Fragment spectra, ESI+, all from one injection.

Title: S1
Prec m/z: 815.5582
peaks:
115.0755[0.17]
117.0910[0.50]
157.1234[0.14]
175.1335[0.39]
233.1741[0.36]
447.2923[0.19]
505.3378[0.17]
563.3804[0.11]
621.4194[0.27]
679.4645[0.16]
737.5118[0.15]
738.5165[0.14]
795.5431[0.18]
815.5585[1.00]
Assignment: Neutral losses: C6H6 to 737.5118. Small ions: 117.0910 C6H13O2+, 115.0755 C6H11O2+. RT = 9.4 min

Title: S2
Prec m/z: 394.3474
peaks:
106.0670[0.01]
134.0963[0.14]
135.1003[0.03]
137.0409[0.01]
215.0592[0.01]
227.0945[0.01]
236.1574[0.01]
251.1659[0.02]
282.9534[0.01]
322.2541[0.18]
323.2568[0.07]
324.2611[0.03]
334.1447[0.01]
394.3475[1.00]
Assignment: [M+H]+ of C28H43N, probably DODPA, CC(C)(C)CC(C)(C)c1ccc(Nc2ccc(C(C)(C)CC(C)(C)C)cc2)cc1. Class: Benzene and substituted derivatives. A better scan would help confirm this. (p = 0.72). RT = 9.7 min.
Peaks:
  394.3475 C28H44N+ precursor
  322.2541 C23H32N+ (*C(C)(C)c1ccc(Nc2ccc(C(C)(C)CC(C)(C)C)cc2)cc1)
  134.0963 C9H12N+
Possible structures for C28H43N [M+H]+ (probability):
  0.72 DODPA, CC(C)(C)CC(C)(C)c1ccc(Nc2ccc(C(C)(C)CC(C)(C)C)cc2)cc1
  0.05 CCC(C)CC(C)(C)c1ccc(Nc2ccc(C(C)(C)CC(C)(C)C)cc2)cc1
  0.23 none of these

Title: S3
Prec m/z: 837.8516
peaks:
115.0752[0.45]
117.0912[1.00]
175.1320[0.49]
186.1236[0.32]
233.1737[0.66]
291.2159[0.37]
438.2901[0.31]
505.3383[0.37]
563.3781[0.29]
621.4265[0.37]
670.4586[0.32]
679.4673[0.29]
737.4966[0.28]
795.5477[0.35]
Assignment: Small ions: 117.0912 C6H13O2+, 115.0752 C6H11O2+. RT = 10.7 min

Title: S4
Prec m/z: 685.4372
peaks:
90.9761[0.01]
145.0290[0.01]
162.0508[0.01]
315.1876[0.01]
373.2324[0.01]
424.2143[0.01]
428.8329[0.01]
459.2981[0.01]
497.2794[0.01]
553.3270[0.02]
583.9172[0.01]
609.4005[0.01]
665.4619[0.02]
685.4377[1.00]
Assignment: Ion formula probably C42H63NaO4P+. A better scan would help confirm this. RT = 10.7 min

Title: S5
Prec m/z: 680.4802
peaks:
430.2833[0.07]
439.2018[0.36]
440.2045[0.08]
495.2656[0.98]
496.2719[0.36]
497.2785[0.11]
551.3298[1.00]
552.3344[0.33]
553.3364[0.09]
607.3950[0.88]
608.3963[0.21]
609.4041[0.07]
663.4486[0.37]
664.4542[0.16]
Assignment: [M+NH4]+ of C42H63O4P, probably Tris(2,4-di-tert-butylphenyl)phosphate, CC(C)(C)c1ccc(OP(=O)(Oc2ccc(C(C)(C)C)cc2C(C)(C)C)Oc2ccc(C(C)(C)C)cc2C(C)(C)C)c(C(C)(C)C)c1. RT = 10.7 min

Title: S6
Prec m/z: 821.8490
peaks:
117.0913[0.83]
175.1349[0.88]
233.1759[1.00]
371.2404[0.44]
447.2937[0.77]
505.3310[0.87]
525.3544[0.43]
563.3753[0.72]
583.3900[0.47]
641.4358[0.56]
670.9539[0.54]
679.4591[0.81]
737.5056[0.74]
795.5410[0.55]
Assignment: Small ions: 117.0913 C6H13O2+. RT = 11.1 min

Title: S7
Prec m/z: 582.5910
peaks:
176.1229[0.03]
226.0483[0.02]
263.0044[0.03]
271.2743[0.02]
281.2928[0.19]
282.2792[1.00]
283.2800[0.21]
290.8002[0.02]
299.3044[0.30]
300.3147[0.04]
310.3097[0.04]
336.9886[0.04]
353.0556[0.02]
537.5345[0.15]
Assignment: Tentatively N-[2-(hexadecanoylamino)ethyl]octadecanamide, CCCCCCCCCCCCCCCCCC(=O)NCCNC(=O)CCCCCCCCCCCCCCC or a related isomer (C36H72N2O2, [M+NH4]+). (p = 0.70). RT = 11.2 min.
Peaks:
  537.5345 C34H69N2O2+ loss of C2H7N
  282.2792 C18H36NO+
Possible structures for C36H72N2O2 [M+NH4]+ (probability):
  0.70 N-[2-(hexadecanoylamino)ethyl]octadecanamide, CCCCCCCCCCCCCCCCCC(=O)NCCNC(=O)CCCCCCCCCCCCCCC
  0.30 none of these

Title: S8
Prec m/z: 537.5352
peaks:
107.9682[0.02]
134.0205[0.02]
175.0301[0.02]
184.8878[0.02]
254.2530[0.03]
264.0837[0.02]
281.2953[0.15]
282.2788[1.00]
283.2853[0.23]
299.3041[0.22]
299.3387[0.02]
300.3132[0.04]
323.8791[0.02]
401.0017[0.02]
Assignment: Ion C34H69N2O2+, likely [M+H]+ of C34H68N2O2; structure open. A better scan would help confirm this. (p = 0.93). RT = 11.2 min.
Peaks:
  282.2788 C18H36NO+
  281.2953 C18H37N2+
Possible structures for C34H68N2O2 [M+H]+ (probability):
  0.45 N-[2-(hexadecanoylamino)ethyl]hexadecanamide, CCCCCCCCCCCCCCCC(=O)NCCNC(=O)CCCCCCCCCCCCCCC
  0.55 none of these

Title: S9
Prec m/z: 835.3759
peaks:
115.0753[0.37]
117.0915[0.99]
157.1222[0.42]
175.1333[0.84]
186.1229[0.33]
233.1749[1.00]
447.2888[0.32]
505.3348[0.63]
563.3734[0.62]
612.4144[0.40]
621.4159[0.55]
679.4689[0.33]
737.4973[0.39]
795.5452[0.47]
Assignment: Small ions: 157.1222 C9H17O2+, 117.0915 C6H13O2+, 115.0753 C6H11O2+. RT = 11.5 min

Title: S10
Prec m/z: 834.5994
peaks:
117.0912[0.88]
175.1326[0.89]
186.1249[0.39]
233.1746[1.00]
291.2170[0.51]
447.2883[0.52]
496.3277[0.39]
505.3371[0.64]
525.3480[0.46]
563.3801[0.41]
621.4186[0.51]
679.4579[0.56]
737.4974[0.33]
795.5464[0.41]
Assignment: Tentatively the lipid PC 40:6 (C48H84NO8P, [M+H]+). (p = 0.59). RT = 12.0 min.
Peaks:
  679.4579 C38H66NO7P+•
  621.4186 C35H60NO6P+•
  525.3480 C32H47NO5+•
  447.2883 C23H44O6P+
  291.2170 C15H31O5+
  233.1746 C12H25O4+
  175.1326 C9H19O3+
  117.0912 C6H13O2+

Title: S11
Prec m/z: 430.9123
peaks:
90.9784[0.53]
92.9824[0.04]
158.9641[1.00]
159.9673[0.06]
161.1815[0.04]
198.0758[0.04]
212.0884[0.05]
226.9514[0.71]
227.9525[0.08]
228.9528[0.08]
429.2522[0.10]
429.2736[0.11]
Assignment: Likely inorganic or metal-containing ion. (p = 0.80). RT = 12.1 min

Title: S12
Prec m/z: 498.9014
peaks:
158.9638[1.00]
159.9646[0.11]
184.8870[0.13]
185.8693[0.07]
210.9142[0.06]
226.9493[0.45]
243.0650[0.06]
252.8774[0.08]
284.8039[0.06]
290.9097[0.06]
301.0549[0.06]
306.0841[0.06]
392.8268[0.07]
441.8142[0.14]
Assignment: Likely inorganic or metal-containing ion. (p = 0.80). RT = 12.2 min

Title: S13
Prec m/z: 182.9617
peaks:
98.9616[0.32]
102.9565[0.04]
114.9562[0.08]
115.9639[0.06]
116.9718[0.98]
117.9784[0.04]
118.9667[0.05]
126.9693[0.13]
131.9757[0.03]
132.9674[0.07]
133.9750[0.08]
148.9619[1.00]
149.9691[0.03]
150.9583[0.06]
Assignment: Likely inorganic or metal-containing ion. (p = 0.80). RT = 12.2 min

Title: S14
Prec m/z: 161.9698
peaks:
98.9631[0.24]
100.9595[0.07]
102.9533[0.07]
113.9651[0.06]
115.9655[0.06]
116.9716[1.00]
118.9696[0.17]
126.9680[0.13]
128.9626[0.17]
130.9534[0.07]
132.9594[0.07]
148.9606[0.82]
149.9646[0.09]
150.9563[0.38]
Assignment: Likely inorganic or metal-containing ion. (p = 0.80). RT = 12.2 min

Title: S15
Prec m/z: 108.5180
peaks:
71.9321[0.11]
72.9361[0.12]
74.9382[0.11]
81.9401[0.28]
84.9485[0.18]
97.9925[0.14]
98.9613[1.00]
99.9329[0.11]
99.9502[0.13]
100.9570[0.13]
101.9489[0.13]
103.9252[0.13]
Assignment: Likely inorganic or metal-containing ion. (p = 0.80). RT = 12.2 min

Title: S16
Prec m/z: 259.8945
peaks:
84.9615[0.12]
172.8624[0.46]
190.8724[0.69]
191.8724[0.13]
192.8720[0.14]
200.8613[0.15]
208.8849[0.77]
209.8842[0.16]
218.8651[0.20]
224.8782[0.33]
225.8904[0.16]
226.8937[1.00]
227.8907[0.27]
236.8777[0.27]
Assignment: Likely inorganic or metal-containing ion. (p = 0.80). RT = 12.3 min

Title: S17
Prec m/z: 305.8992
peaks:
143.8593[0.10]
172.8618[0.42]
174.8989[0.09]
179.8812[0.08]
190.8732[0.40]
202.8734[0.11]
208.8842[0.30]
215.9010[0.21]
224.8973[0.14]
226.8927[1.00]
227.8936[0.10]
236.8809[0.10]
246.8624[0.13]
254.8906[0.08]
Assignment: Likely inorganic or metal-containing ion. (p = 0.80). RT = 12.3 min

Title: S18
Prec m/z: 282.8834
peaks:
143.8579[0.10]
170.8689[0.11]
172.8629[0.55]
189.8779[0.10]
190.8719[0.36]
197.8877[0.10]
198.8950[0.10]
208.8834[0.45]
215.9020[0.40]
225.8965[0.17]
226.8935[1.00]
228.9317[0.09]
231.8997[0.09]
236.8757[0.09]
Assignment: Likely inorganic or metal-containing ion. (p = 0.80). RT = 12.5 min

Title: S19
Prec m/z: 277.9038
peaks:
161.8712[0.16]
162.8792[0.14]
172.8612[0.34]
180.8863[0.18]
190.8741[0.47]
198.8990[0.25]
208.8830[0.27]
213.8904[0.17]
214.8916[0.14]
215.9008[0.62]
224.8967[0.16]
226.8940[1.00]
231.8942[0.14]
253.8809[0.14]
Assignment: Likely inorganic or metal-containing ion. (p = 0.80). RT = 12.5 min

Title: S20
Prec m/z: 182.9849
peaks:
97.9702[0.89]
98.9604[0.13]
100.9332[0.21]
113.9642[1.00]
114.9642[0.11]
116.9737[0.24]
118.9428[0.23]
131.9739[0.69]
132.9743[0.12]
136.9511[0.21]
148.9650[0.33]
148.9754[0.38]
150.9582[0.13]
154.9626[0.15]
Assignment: Likely inorganic or metal-containing ion. (p = 0.80). RT = 12.5 min

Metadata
Source: Mus musculus
MS platform: impact
Study design: Mouse caecum tissue extracts were profiled by untargeted LC-MS/MS to study metabolites linked to intestinal FXR agonism and colon cancer. Runs include healthy caecum samples, colorectal cancer samples, solvent blanks, wash runs and standard mixes.
Material: caecum tissue
Method: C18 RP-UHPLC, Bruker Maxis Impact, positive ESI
Extract: methanol-water (1:1)
Health: healthy
Data set: SEED Grants - Intestinal FXR agonism protects against colon cancer via secondary metabolites communication
Tags: SEED Grants, Mouse, GNPS, Metabolomics
Accession: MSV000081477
